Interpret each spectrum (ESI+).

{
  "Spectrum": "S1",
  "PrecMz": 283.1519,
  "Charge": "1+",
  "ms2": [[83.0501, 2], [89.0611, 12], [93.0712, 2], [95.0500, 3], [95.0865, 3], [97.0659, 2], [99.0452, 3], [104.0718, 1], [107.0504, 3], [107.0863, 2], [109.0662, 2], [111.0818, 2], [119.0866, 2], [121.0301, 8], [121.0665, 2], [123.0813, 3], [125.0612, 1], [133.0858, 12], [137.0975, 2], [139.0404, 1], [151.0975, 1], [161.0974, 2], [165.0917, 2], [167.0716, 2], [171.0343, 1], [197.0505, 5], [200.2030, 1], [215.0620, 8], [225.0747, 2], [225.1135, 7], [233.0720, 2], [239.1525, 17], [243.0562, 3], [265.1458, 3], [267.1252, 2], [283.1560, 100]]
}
Low-mass fragments fit 151.0975 C7H11N4+, 133.0858 C6H13O3+. Possible markers: 133.0858 (polyethylene glycol unit). Retention 1.2 min.

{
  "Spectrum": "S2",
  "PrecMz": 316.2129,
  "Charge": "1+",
  "ms2": [[81.0713, 4], [84.0821, 5], [85.0295, 4, "C4H5O2+"], [85.0660, 3], [86.0975, 6, "C5H12N+"], [87.0446, 22, "C4H7O2+"], [88.8740, 2], [94.9822, 3], [95.0502, 4], [97.0660, 9], [99.0455, 10], [105.0346, 10], [109.0660, 4], [115.0398, 4, "C5H7O3+"], [123.1182, 4], [131.0717, 3], [141.0927, 14], [145.0518, 4], [149.0596, 41, "C9H9O2+"], [150.0632, 34], [153.0552, 3], [159.0654, 20, "C7H11O4+"], [176.0915, 24, "C7H14NO4+"], [211.0317, 3], [216.1230, 82, "C10H18NO4+"], [217.1285, 6], [236.0496, 3], [263.1539, 3], [316.2112, 100, "precursor"]]
}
Likely formula C16H29NO5 ([M+H]+, ion C16H30NO5+). A better scan would help confirm this. Retention 1.2 min.
Possible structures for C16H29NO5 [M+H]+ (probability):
- 0.35 COC(=O)CCC(=O)OCCN1C(C)(C)CC(O)CC1(C)C
- 0.04 C=C(CC(=O)OC)OOCCN1C(C)(C)CC(O)CC1(C)C
- 0.61 not listed

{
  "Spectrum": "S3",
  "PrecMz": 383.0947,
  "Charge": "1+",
  "ms2": [[114.0922, 2], [127.0402, 3], [181.0850, 2], [185.0422, 20, "C6H10NaO5+"], [213.1272, 2], [221.0416, 13, "C9H10NaO5+"], [222.0474, 1], [225.1134, 7], [232.1108, 2], [236.1385, 2], [243.0548, 1], [291.9849, 1], [383.0944, 100, "precursor"]]
}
Likely Benzoic acid + 1O, 2MeO, O-Hex, COc1cc(C(=O)OC2OC(CO)C(O)C(O)C2O)cc(OC)c1O or a close isomer (C15H20O10, [M+Na]+). Class: Tannins. Retention 1.1 min.
Possible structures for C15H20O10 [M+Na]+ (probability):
- 0.13 Benzoic acid + 1O, 2MeO, O-Hex, COc1cc(C(=O)OC2OC(CO)C(O)C(O)C2O)cc(OC)c1O
- 0.04 Glucosyringic acid, COc1cc(C(=O)O)cc(OC)c1OC1OC(CO)C(O)C(O)C1O
- 0.83 not listed

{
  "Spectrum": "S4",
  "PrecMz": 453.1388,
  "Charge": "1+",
  "ms2": [[85.0298, 11], [97.0296, 3], [123.0441, 50, "C7H7O2+"], [124.0484, 3], [127.0411, 3], [136.0775, 5], [139.0389, 100, "C7H7O3+"], [140.0434, 4], [147.0459, 15], [151.0401, 4], [163.0407, 6], [165.0570, 20], [183.9237, 2], [205.0526, 3], [207.0668, 4], [291.0864, 18, "C15H15O6+"]]
}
Tentatively Catechin 7-O-glucopyranoside, OCC1OC(Oc2cc(O)c3c(c2)OC(c2ccc(O)c(O)c2)C(O)C3)C(O)C(O)C1O or a related isomer (C21H24O11, [M+H]+). Class: Flavonoids. A better scan would help confirm this. Retention 1.1 min.
Possible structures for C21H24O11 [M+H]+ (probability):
- 0.16 Catechin 7-O-glucopyranoside, OCC1OC(Oc2cc(O)c3c(c2)OC(c2ccc(O)c(O)c2)C(O)C3)C(O)C(O)C1O
- 0.10 Catechin-5-O-glucoside, OCC1OC(Oc2cc(O)cc3c2CC(O)C(c2ccc(O)c(O)c2)O3)C(O)C(O)C1O
- 0.06 Catechin 3-O-glucose, OCC1OC(OC2Cc3c(O)cc(O)cc3OC2c2ccc(O)c(O)c2)C(O)C(O)C1O
- 0.04 Catechin 3'-glucoside, OCC1OC(Oc2cc(C3Oc4cc(O)cc(O)c4CC3O)ccc2O)C(O)C(O)C1O
- 0.03 Catechin 4'-O-glucopyranoside, OCC1OC(Oc2ccc(C3Oc4cc(O)cc(O)c4CC3O)cc2O)C(O)C(O)C1O
- 0.61 not listed

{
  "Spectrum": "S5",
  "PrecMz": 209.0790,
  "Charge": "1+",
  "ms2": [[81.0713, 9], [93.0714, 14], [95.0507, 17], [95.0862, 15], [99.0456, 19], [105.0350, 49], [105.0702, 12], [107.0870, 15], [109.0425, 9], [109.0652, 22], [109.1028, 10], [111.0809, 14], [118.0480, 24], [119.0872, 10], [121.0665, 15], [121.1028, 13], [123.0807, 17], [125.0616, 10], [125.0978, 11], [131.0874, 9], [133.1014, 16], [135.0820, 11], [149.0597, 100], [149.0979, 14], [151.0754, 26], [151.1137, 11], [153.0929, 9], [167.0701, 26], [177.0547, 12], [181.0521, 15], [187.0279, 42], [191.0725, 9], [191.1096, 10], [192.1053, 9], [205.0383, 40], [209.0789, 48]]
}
Tentative composition C9H14NaO4+. A better scan would help confirm this. Much of the strong signal is not assigned to this ion. Retention 1.0 min.

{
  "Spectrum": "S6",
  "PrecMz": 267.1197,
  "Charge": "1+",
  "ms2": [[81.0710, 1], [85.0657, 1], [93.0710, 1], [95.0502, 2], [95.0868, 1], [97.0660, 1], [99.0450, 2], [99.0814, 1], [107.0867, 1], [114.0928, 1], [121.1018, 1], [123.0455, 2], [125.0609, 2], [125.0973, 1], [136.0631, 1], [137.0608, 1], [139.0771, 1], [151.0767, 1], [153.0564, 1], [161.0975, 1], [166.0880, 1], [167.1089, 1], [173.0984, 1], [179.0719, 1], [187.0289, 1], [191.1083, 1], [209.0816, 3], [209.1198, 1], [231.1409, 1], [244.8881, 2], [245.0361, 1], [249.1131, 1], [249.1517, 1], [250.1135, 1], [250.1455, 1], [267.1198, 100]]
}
Tentative composition C12H20NaO5+. A better scan would help confirm this. Retention 1.1 min.

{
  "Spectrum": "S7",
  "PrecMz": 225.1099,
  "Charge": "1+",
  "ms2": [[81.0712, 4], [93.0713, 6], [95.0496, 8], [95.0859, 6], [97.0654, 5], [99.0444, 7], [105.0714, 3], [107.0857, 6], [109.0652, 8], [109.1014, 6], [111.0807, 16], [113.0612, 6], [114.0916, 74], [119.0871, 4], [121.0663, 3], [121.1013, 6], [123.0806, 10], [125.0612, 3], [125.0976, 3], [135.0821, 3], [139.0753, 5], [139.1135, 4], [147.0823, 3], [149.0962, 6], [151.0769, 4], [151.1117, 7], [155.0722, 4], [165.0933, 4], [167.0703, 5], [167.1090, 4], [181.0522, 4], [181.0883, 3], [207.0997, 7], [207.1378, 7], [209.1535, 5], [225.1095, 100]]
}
Tentative composition C10H18NaO4+. Retention 1.2 min.

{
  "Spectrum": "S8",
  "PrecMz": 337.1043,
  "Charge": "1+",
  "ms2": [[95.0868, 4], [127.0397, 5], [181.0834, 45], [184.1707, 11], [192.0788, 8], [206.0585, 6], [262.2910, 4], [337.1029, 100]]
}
Ion formula C18H18NaO5+; adduct and structure open. Another ion of the same compound would help confirm this. Retention 1.2 min.

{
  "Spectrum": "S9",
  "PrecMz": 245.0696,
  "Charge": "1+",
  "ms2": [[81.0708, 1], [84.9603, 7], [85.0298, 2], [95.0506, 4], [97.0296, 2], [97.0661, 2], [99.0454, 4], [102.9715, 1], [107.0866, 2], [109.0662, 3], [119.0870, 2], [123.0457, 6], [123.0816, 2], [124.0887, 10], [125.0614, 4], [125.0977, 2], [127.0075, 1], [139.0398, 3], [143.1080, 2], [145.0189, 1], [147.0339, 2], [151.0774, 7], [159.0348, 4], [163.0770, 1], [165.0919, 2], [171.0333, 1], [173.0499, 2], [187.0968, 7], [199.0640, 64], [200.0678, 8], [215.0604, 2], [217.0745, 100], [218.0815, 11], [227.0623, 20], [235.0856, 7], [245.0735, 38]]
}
Reads as metal adduct ion. Retention 1.1 min.

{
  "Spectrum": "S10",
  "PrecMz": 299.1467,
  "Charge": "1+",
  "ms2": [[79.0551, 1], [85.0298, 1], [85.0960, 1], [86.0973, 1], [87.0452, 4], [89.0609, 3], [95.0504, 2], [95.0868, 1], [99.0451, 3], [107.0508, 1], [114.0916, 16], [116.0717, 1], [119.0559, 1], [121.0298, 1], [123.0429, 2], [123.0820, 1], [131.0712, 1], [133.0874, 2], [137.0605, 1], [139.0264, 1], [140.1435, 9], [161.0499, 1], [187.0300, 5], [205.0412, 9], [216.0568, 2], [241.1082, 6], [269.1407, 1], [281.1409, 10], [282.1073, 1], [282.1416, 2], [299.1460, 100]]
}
Tentative composition C13H24NaO6+. A better scan would help confirm this. Retention 1.1 min.

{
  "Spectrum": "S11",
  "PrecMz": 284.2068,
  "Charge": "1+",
  "ms2": [[81.0710, 1], [87.0451, 2], [89.0602, 59, "C4H9O2+"], [90.0641, 2], [93.0708, 2], [95.0502, 2], [97.0294, 2], [99.0449, 2], [107.0717, 1], [109.0659, 5], [114.0928, 6], [116.0714, 2], [119.0867, 1], [131.0715, 1], [133.0860, 54, "C6H13O3+"], [134.0907, 6], [141.0927, 2], [149.0978, 2], [151.0983, 5], [152.0580, 2], [167.0718, 2], [177.1147, 8], [195.1244, 2], [199.0653, 3], [205.0405, 2], [217.0764, 3], [219.0206, 1], [225.1126, 2], [239.1487, 100, "C10H23O6+ (loss of C2H7N)"], [240.1520, 16], [243.0551, 1], [245.0721, 5], [253.0893, 3], [267.1246, 2], [267.1602, 3], [284.2108, 1]]
}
Likely formula C12H26O6 ([M+NH4]+, ion C12H30NO6+). A better scan would help confirm this. Retention 1.1 min.

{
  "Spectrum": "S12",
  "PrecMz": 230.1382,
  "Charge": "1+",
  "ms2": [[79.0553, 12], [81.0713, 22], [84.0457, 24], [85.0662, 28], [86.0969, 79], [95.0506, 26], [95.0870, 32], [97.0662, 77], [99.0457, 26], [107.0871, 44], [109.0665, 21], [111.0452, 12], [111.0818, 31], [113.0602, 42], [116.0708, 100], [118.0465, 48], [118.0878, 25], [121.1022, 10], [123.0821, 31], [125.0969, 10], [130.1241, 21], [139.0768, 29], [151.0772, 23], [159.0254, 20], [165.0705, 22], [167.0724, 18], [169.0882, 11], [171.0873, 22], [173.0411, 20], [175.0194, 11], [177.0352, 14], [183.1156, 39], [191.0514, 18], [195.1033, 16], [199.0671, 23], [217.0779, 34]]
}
Ion formula C11H20NO4+; adduct and structure open. A better scan would help confirm this. Retention 1.0 min.

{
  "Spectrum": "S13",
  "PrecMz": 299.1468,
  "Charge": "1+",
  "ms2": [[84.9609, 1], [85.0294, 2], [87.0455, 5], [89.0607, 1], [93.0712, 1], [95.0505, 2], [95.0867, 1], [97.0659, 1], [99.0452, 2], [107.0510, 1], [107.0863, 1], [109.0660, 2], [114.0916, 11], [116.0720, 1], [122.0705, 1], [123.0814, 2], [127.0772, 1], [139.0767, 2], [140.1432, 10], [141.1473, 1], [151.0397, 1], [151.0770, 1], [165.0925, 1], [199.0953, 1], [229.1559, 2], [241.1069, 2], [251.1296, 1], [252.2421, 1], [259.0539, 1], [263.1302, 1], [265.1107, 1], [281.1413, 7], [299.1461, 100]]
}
Tentative composition C11H19N6O4+. A better scan would help confirm this. Retention 1.1 min.

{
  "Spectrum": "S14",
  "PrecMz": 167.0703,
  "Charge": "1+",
  "ms2": [[79.0548, 18, "C6H7+ (loss of C3H4O3)"], [81.0705, 26, "C6H9+ (loss of C3H2O3)"], [83.0498, 6, "C5H7O+ (loss of C4H4O2)"], [84.9602, 100], [85.0653, 20, "C5H9O+ (loss of C4H2O2)"], [91.0557, 12], [93.0703, 22, "C7H9+ (loss of C2H2O3)"], [95.0506, 16], [95.0860, 23, "C7H11+ (loss of C2O3)"], [97.0288, 10, "C5H5O2+ (loss of C4H6O)"], [97.0662, 16], [102.9706, 20], [105.0702, 20, "C8H9+ (loss of CH2O3)"], [107.0495, 9, "C7H7O+ (loss of C2H4O2)"], [107.0859, 33], [109.0288, 11, "C6H5O2+ (loss of C3H6O)"], [109.0651, 76, "C7H9O+ (loss of C2H2O2)"], [111.0443, 31, "C6H7O2+ (loss of C3H4O)"], [111.0807, 9, "C7H11O+ (loss of C2O2)"], [116.9663, 24], [120.9810, 9], [121.0650, 21, "C8H9O+ (loss of CH2O2)"], [121.1028, 17], [123.0806, 51], [125.0598, 41, "C7H9O2+ (loss of C2H2O)"], [125.0961, 18], [131.0856, 11], [133.0648, 19], [139.0754, 11, "C8H11O2+ (loss of CO)"], [139.9821, 18], [141.0546, 27, "C7H9O3+ (loss of C2H2)"], [149.0237, 9], [149.0598, 56, "C9H9O2+ (loss of H2O)"], [149.0981, 19], [151.0773, 23], [167.0702, 40, "precursor"]]
}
Likely formula C9H10O3 ([M+H]+, ion C9H11O3+). Retention 1.2 min.
Possible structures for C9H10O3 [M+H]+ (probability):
- 0.06 3-phenyllactic acid, O=C(O)C(O)Cc1ccccc1
- 0.04 3-[5-(hydroxymethyl)furan-2-yl]-2-methylprop-2-enal, CC(C=O)=Cc1ccc(CO)o1
- 0.90 not listed

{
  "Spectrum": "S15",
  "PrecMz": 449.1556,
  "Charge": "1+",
  "ms2": [[84.0458, 11], [110.1271, 2], [123.0444, 12, "C7H7O2+"], [130.0500, 66, "C5H8NO3+"], [131.0542, 3], [139.0401, 4], [147.0454, 4], [147.0764, 100, "C5H11N2O3+"], [148.0813, 4], [151.0410, 32], [152.0447, 2], [164.9872, 2], [165.0565, 7], [181.0522, 7], [277.9763, 2], [285.0786, 4], [303.0861, 71, "C16H15O6+"], [304.0902, 17]]
}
Likely formula C21H24N2O9 ([M+H]+, ion C21H25N2O9+). Retention 1.2 min.
Possible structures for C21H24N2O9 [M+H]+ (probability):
- 0.15 NC(=O)CCC(NCc1c(O)cc(O)c2c1OC(c1ccc(O)c(O)c1)C(O)C2)C(=O)O (in silico)
- 0.85 not listed

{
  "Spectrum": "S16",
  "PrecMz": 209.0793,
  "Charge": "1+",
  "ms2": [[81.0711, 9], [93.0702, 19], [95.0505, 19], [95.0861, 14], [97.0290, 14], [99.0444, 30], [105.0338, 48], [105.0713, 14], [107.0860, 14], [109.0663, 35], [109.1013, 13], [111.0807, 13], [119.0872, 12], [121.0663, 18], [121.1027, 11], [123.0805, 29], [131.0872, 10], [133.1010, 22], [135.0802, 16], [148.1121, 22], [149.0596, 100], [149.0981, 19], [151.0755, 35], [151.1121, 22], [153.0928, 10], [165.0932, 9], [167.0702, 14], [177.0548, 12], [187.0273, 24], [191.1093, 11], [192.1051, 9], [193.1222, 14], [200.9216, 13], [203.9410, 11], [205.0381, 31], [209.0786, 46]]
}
Neutral losses: C2H2O to 167.0702, C2H4O2 to 149.0596. Low-mass fragments fit 133.1010 C10H13+, 111.0807 C7H11O+, 109.1013 C8H13+, 107.0860 C8H11+, 99.0444 C5H7O2+, 97.0290 C5H5O2+, 95.0861 C7H11+, 93.0702 C7H9+. Retention 1.1 min.

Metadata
Listed for the study as a whole: Homo sapiens, environmental samples
MS platform: Orbitrap (Q-Exactive)
Preparation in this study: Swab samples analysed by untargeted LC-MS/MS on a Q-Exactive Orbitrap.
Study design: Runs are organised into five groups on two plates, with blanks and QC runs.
Run details: material: swab
